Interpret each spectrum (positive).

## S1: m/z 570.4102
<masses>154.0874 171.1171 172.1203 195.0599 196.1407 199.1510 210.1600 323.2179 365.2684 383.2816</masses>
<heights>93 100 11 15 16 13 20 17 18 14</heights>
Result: No formula scored well. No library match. Elutes at 3.9 min.

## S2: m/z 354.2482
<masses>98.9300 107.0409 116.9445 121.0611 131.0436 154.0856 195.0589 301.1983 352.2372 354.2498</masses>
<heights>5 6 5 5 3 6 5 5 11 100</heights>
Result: No formula scored well. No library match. Elutes at 4.0 min.

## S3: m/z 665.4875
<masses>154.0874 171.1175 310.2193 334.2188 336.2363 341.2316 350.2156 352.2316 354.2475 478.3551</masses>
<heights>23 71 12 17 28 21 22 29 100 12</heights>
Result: Formula candidates: C34H70N2O8P+ 0.14. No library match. Elutes at 4.0 min.

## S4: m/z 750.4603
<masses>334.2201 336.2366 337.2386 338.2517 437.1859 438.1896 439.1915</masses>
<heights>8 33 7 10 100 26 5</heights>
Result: Formula candidates: C44H64NO9+ 0.12. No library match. Elutes at 4.5 min.

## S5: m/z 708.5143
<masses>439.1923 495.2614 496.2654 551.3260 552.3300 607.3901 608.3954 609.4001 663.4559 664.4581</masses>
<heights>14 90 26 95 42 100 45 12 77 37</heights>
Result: Precursor loses C2H7N to 663.4559. Formula candidates: C37H76NO7P2+ 0.09. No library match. Elutes at 8.2 min.

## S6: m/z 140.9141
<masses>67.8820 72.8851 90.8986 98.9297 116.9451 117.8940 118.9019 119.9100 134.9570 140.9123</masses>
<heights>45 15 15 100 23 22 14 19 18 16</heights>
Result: Reads as inorganic or metal-containing ion. Elutes at 9.8 min.

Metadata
Mass spectrometer: impact HD
Sample: run type: blank
Title: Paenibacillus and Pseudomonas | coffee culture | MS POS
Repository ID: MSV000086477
